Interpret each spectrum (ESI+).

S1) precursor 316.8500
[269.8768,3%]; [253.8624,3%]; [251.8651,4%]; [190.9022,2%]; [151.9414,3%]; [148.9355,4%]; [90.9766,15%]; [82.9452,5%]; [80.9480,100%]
Likely inorganic or metal-containing ion. Retention 6.3 min.

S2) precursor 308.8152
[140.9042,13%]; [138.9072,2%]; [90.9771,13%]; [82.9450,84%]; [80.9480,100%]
Likely inorganic or metal-containing ion. Retention 6.3 min.

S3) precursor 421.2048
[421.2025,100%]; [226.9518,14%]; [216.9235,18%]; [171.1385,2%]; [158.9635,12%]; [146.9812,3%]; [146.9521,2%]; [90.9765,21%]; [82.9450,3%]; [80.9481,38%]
Best ion formula, uncertain: C17H34NaO10+. Another ion of the same compound would help confirm this. Some main peaks are unassigned, so the spectrum may be mixed. Retention 6.4 min.

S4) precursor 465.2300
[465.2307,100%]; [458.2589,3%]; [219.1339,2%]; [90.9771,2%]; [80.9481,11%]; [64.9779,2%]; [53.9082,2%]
Ion formula C19H38NaO11+; adduct and structure open. Another ion of the same compound would help confirm this. Retention 6.4 min.

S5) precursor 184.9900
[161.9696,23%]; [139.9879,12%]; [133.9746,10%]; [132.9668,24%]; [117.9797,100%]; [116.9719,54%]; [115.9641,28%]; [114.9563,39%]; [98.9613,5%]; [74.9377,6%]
Likely inorganic or metal-containing ion. Retention 6.4 min.

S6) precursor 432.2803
[415.2539,13%] C18H39O10+; [221.1383,3%]; [177.1122,17%] C8H17O4+; [133.0860,62%]; [89.0598,100%] C4H9O2+; [87.0441,5%] C4H7O2+; [80.9480,2%]
Likely Nonaethylene glycol, OCCOCCOCCOCCOCCOCCOCCOCCOCCO (C18H38O10, [M+NH4]+). Class: Organooxygen compounds. Retention 6.5 min.
Possible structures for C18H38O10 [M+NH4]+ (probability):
  Nonaethylene glycol, OCCOCCOCCOCCOCCOCCOCCOCCOCCO: 0.88
  something else: 0.12

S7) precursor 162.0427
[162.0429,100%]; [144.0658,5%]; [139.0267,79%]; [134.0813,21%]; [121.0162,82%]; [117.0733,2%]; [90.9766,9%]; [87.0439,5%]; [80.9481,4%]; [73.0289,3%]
Reads as calcium adduct ion (CaC2H10N4O2+). Retention 6.5 min.

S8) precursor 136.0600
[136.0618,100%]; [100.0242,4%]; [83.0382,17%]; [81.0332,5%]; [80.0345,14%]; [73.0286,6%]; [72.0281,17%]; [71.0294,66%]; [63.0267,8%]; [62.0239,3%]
Best ion formula, uncertain: C4H10NO4+. This scan alone may not settle the call. Retention 6.5 min.

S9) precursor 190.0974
[190.0973,100%] C10H12N3O+ precursor; [148.0870,12%] C8H10N3+; [125.0709,47%] C6H9N2O+; [123.9720,7%]; [107.0604,47%] C6H7N2+; [104.0082,34%]; [87.9771,23%]; [84.0445,22%] C4H6NO+; [80.9480,19%]; [66.0342,9%] C4H4N+
Best ion formula, uncertain: C10H12N3O+. Retention 6.5 min.
Possible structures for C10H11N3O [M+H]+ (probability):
  Cc1cc(C)n2c(=O)cc(C)nc2n1 (in silico): 0.11
  something else: 0.89

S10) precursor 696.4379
[447.3474,2%]; [177.1122,13%] C8H17O4+; [133.0860,60%]; [131.0704,4%] C6H11O3+; [89.0598,100%] C4H9O2+; [87.0441,14%] C4H7O2+; [80.9480,2%]
Likely HO-PEG15-OH, OCCOCCOCCOCCOCCOCCOCCOCCOCCOCCOCCOCCOCCOCCOCCO (C30H62O16, [M+NH4]+). Class: Organooxygen compounds. Retention 6.6 min.
Possible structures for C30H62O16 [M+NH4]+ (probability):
  HO-PEG15-OH, OCCOCCOCCOCCOCCOCCOCCOCCOCCOCCOCCOCCOCCOCCOCCO: 0.89
  something else: 0.11

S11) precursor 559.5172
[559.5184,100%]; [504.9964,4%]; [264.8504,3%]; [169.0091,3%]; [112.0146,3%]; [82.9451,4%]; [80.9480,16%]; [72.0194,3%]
Likely inorganic or metal-containing ion. This scan alone may not settle the call. Retention 6.6 min.

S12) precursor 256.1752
[239.1489,52%] C10H23O6+; [195.1222,3%]; [177.1122,4%]; [151.0964,3%]; [133.0861,58%]; [89.0597,100%] C4H9O2+; [88.0474,3%]; [87.0442,5%] C4H7O2+; [82.9452,21%]; [80.9480,33%]
Likely pentaethylene glycol, OCCOCCOCCOCCOCCO (C10H22O6, [M+NH4]+). Class: Organooxygen compounds. Retention 6.6 min.
Possible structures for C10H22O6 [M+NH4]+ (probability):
  pentaethylene glycol, OCCOCCOCCOCCOCCO: 0.89
  something else: 0.11

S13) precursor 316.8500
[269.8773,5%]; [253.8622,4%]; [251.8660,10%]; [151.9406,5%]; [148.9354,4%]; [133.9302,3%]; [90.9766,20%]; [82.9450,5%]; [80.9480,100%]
Likely inorganic or metal-containing ion. Retention 6.6 min.

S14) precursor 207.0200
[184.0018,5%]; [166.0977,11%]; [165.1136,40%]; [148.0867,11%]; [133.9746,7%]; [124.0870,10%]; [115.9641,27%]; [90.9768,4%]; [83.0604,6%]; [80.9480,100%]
No annotation. Retention 6.7 min.

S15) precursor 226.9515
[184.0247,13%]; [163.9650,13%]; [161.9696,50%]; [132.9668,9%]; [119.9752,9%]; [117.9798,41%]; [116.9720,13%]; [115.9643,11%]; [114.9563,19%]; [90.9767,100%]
Likely inorganic or metal-containing ion. Retention 6.7 min.

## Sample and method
Source given for the study: environmental samples
MS platform: Q Exactive
Preparation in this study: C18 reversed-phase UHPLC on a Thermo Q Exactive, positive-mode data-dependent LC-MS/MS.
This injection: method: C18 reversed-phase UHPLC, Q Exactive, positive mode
Project: EMP 500 Metabolomics
